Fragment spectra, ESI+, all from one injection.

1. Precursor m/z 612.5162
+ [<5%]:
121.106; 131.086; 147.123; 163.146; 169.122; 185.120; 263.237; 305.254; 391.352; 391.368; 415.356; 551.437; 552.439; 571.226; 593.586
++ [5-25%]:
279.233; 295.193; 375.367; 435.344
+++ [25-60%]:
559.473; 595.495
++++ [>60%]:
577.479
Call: Best ion formula, uncertain: C36H70NO6+. Another ion of the same compound would help confirm this. tR 2.2 min.

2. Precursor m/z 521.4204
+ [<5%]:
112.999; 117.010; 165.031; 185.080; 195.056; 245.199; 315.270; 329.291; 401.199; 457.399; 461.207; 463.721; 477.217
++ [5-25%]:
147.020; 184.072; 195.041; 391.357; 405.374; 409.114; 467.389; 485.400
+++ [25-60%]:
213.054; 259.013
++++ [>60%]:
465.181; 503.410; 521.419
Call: Best ion formula, uncertain: C32H57O5+. A better scan would help confirm this. tR 2.1 min.

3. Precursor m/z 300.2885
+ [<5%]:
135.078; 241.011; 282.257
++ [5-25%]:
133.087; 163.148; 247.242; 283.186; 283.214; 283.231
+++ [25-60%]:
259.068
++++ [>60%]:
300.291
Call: Best ion formula, uncertain: C18H38NO2+. tR 2.4 min.

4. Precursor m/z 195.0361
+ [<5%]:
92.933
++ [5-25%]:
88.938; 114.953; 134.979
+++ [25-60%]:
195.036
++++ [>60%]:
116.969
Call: Reads as inorganic or metal-containing ion. tR 2.3 min.

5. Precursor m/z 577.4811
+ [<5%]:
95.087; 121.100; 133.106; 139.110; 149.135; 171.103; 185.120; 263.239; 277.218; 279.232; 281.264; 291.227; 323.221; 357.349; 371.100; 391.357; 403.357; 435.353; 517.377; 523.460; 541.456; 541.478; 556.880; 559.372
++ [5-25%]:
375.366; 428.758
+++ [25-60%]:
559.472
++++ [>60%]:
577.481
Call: The ion is C36H65O5+. tR 2.2 min.

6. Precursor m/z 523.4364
+ [<5%]:
104.103; 251.242; 463.173
++ [5-25%]:
185.079; 195.038; 469.392 [C28H53O5+]; 469.410; 505.341
+++ [25-60%]:
184.072; 487.418 [C32H55O3+]
++++ [>60%]:
505.427 [C32H57O4+]; 523.437 [C32H59O5+ (precursor)]
Call: Best ion formula, uncertain: C32H59O5+. A better scan would help confirm this. tR 2.2 min.

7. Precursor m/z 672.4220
+ [<5%]:
146.980; 184.072; 467.362; 478.188; 612.172; 614.177
+++ [25-60%]:
489.353 [C28H50NaO5+]; 613.346 [C30H55NaO9P+]
++++ [>60%]:
672.420 [C33H64NNaO9P+ (precursor)]
Call: Best ion formula, uncertain: C33H64NNaO9P+. tR 2.3 min.

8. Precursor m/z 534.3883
++ [5-25%]:
104.108 [C5H14NO+]; 125.000 [C2H6O4P+]; 166.061; 240.096; 306.693; 341.307 [C21H41O3+]; 493.209; 506.344; 516.352
+++ [25-60%]:
534.386
++++ [>60%]:
184.073 [C5H15NO4P+]
Call: Ion C28H57NO6P+, likely [M+H]+ of C28H56NO6P; structure open. tR 2.4 min.

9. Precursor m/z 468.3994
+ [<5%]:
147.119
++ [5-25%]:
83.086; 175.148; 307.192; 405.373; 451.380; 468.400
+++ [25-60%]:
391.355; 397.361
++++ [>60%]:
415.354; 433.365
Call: Precursor loses H2O + NH3 to 433.365. By mass alone: 83.086 C6H11+. tR 2.3 min.

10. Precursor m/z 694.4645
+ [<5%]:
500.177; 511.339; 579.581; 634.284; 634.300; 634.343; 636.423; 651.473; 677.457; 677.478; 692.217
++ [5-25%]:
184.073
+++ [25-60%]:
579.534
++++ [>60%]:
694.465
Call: Best ion formula, uncertain: C35H69NO10P+. tR 2.2 min.

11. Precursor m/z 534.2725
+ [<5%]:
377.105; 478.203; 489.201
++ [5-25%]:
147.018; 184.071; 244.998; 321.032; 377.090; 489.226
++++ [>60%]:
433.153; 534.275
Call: Formula candidates: C29H41KN3O4+ (84% of fragment height). tR 2.2 min.

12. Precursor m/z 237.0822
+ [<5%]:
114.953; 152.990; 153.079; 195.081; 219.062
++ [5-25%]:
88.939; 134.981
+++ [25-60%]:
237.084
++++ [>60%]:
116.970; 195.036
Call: Likely calcium adduct ion: CaC8H21O3S+. tR 2.2 min.

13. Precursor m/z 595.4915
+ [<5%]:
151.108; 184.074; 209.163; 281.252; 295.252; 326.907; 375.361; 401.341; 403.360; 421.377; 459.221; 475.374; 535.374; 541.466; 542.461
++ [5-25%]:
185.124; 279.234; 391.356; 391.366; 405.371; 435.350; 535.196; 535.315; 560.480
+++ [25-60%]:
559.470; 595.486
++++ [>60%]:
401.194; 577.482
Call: Precursor loses H2O to 577.482, 2 H2O to 559.470. tR 2.5 min.

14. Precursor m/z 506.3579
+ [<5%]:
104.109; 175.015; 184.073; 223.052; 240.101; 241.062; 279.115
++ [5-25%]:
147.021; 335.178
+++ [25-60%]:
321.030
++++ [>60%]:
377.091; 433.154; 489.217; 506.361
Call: Best ion formula, uncertain: C26H53NO6P+. Some main peaks are unassigned, so the spectrum may be mixed. tR 2.1 min.

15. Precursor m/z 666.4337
+ [<5%]:
546.333
++ [5-25%]:
546.365; 562.313
+++ [25-60%]:
184.075 [C12H10NO+]
++++ [>60%]:
666.433 [C33H65NO10P+ (precursor)]
Call: Best ion formula, uncertain: C33H65NO10P+. tR 2.4 min.

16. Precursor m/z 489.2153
+ [<5%]:
165.030; 175.016; 241.064
++ [5-25%]:
147.021 [C5H8O3P+]
+++ [25-60%]:
321.030 [C11H15O7P2+]; 433.154 [C19H31O7P2+]; 489.217 [C23H39O7P2+ (precursor)]
++++ [>60%]:
377.091 [C15H23O7P2+]
Call: Best ion formula, uncertain: C23H39O7P2+. Another ion of the same compound would help confirm this. tR 2.1 min.

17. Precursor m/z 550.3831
+ [<5%]:
336.221
++ [5-25%]:
105.108
+++ [25-60%]:
184.075 [C12H10NO+]
++++ [>60%]:
550.384 [C28H57NO7P+ (precursor)]
Call: Ion C28H57NO7P+, likely [M+H]+ of C28H56NO7P; structure open. Likely class: Glycerophospholipids. tR 2.4 min.

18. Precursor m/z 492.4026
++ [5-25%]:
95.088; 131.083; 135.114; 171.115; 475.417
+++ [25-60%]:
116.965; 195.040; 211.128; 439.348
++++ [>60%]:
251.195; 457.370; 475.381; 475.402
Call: Best ion formula, uncertain: C30H54NO4+. tR 2.3 min.

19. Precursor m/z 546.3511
+ [<5%]:
86.097; 104.111; 403.101; 443.259; 485.738; 528.209
++ [5-25%]:
146.982 [C2H5NaO4P+]; 341.306 [C21H41O3+]
+++ [25-60%]:
487.281 [C23H45NaO7P+]
++++ [>60%]:
546.352 [C26H54NNaO7P+ (precursor)]
Call: Likely the lipid LPC 18:0 (C26H54NO7P, [M+Na]+). tR 2.3 min.

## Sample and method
Study organism: Homo sapiens/Rattus norvegicus
Study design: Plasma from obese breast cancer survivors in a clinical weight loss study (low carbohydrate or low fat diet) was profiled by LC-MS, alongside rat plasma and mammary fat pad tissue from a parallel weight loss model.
Method: QTOF positive mode
Data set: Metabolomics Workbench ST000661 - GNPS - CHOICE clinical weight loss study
